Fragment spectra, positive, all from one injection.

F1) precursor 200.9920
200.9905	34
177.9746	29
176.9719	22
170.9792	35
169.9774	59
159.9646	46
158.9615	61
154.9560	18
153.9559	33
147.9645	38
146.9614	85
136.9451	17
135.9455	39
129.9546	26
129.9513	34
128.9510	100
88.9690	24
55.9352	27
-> Likely inorganic or metal-containing ion. Confidence 0.80. Observed at 7.9 min.

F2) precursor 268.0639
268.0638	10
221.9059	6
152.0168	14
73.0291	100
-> Tentative formulas, best first: C12H14NO4S+ (57% of fragment height). Top candidate: [M+H]+ of C12H13NO4S. Under C12H14NO4S+: fragment formulas: 152.0168 C7H6NOS+, 73.0291 C3H5O2+. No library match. Observed at 7.9 min.

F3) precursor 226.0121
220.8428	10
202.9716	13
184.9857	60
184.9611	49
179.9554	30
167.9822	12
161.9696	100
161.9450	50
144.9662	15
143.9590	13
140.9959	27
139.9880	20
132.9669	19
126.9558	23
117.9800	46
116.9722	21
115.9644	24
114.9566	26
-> Likely inorganic or metal-containing ion. Confidence 0.80. Observed at 7.9 min.

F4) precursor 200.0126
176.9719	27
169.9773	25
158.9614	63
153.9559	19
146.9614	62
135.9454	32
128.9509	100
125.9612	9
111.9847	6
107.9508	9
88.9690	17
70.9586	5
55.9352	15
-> Likely inorganic or metal-containing ion. Confidence 0.80. Observed at 8.0 min.

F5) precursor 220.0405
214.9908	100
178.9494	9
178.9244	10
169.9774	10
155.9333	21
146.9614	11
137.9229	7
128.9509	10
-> Likely inorganic or metal-containing ion. Confidence 0.80. Observed at 8.0 min.

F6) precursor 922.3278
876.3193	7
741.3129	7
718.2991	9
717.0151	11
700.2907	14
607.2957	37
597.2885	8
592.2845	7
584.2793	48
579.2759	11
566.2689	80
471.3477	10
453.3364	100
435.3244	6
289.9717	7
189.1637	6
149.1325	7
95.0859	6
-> No confident formula. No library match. Observed at 8.1 min.

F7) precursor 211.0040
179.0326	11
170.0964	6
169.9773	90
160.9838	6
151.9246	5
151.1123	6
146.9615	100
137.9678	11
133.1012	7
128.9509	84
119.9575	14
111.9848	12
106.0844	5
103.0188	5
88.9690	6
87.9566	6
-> Likely inorganic or metal-containing ion. Confidence 0.80. Observed at 8.1 min.

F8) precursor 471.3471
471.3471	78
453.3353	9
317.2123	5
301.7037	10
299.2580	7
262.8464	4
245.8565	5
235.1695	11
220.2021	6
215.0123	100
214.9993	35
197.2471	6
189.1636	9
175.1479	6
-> The ion is C30H47O4+. Observed at 8.3 min.

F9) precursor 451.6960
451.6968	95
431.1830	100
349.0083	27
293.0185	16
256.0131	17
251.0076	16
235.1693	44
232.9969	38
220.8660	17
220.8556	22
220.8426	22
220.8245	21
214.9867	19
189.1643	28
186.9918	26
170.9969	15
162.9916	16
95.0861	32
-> No confident formula. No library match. Observed at 8.3 min.

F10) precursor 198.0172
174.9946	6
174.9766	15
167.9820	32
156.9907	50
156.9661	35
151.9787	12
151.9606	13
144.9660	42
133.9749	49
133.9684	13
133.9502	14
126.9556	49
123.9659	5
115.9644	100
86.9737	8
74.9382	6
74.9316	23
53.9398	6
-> Likely inorganic or metal-containing ion. Confidence 0.80. Observed at 8.5 min.

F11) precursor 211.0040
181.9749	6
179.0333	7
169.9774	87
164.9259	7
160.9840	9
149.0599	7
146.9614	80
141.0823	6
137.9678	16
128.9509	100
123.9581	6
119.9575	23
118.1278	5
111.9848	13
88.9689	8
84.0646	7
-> Likely inorganic or metal-containing ion. Confidence 0.80. Observed at 8.6 min.

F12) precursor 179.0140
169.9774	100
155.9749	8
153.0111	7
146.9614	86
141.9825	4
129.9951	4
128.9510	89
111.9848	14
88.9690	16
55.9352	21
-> Likely inorganic or metal-containing ion. Confidence 0.80. Observed at 8.7 min.

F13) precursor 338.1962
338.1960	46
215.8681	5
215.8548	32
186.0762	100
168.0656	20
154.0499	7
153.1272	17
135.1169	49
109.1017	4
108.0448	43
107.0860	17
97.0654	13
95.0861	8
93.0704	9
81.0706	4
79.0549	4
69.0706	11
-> C18H28NO5+; most likely C18H27NO5 as [M+H]+. No structure assigned. Confidence 0.72. Observed at 8.7 min.
Annotated peaks: 69.0706: C5H9+ | 79.0549: C6H7+ | 81.0706: C6H9+ | 93.0704: C7H9+ | 95.0861: C7H11+ | 97.0654: C6H9O+ | 107.0860: C8H11+ | 108.0448: C6H6NO+ | 109.1017: C8H13+ | 135.1169: C10H15+ | 153.1272: C10H17O+ | 154.0499: C7H8NO3+ | 168.0656: C8H10NO3+ | 186.0762: C8H12NO4+ | 338.1960: precursor

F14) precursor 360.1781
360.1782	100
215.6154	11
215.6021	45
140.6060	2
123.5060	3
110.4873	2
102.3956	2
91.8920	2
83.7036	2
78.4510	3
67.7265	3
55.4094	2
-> The ion is C18H27NNaO5+. Another ion of the same compound would help confirm this. Observed at 8.7 min.

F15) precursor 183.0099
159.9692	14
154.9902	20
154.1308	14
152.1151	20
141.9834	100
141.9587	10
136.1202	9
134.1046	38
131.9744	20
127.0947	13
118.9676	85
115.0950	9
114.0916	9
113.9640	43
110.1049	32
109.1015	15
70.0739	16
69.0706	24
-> Likely inorganic or metal-containing ion. This scan alone may not settle the call. Confidence 0.78. Observed at 8.8 min.

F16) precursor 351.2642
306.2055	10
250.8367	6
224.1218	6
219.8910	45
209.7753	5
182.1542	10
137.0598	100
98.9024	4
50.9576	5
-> Ion formula probably C20H35N2O3+. Confidence 0.64. Observed at 9.0 min.
Annotated peaks: 137.0598: C8H9O2+ | 182.1542: C11H20NO+

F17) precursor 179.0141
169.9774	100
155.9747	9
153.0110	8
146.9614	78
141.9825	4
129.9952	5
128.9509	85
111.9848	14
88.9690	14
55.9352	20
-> Likely inorganic or metal-containing ion. Confidence 0.80. Observed at 9.0 min.

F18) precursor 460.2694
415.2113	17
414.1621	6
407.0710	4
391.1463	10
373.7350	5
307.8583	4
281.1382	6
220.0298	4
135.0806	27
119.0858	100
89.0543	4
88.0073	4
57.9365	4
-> Tentative formulas, best first: C26H38NO6+ (44% of fragment height). Under C26H38NO6+: assigned ions: 415.2113 C24H31O6+, 281.1382 C15H21O5+, 135.0806 C9H11O+, 119.0858 C9H11+. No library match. Observed at 9.1 min.

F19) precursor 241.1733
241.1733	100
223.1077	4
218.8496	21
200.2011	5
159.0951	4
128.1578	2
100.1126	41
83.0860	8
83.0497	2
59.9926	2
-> Likely N,N'-Dicyclohexylthiourea, S=C(NC1CCCCC1)NC1CCCCC1 (C13H24N2S, [M+H]+). Class: Thioureas. Confidence 0.73. Observed at 9.2 min.
Annotated peaks: 83.0860: C6H11+ from *C1CCCCC1 | 100.1126: C6H14N+ from *NC1CCCCC1 | 159.0951: C7H15N2S+ from *NC(=S)NC1CCCCC1 | 241.1733: precursor
Chance of each structure for C13H24N2S [M+H]+: N,N'-Dicyclohexylthiourea, S=C(NC1CCCCC1)NC1CCCCC1: 0.73 | other: 0.27

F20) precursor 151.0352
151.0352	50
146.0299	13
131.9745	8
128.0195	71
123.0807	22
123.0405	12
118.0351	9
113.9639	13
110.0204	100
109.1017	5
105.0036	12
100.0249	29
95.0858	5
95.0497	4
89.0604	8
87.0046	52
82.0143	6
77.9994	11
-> Losses from the precursor: CO to 123.0405. No confident formula. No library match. Observed at 9.2 min.

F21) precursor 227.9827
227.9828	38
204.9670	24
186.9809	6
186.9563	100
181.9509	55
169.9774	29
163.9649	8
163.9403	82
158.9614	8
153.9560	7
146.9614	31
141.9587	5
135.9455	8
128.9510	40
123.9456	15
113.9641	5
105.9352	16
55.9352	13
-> Likely inorganic or metal-containing ion. Confidence 0.80. Observed at 9.3 min.

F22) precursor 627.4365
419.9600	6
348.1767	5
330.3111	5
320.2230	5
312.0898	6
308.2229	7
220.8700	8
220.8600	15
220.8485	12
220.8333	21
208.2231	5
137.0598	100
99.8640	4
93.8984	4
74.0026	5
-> Tentative formulas, best first: C37H59N2O6+ (41% of fragment height). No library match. Observed at 9.3 min.

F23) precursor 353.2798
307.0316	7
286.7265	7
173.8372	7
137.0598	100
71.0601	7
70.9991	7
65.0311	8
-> Tentative formulas, best first: C20H37N2O3+ (48% of fragment height). Top candidate: [M+H]+ of C20H36N2O3. Under C20H37N2O3+: fragments: 137.0598 C8H9O2+, 71.0601 C3H7N2+. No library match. Observed at 9.4 min.

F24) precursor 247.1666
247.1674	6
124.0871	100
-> Ion formula probably C12H19N6+. Confidence 0.74. Observed at 9.5 min.
Annotated peaks: 124.0871: C6H10N3+ | 247.1674: precursor

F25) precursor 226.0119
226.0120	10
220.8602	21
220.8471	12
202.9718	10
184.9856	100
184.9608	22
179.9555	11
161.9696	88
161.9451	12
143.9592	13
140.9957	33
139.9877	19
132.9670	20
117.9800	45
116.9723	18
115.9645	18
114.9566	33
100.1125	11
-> Likely inorganic or metal-containing ion. Confidence 0.80. Observed at 9.6 min.

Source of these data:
Run type: pooled QC
Method: laboratory 8
Study: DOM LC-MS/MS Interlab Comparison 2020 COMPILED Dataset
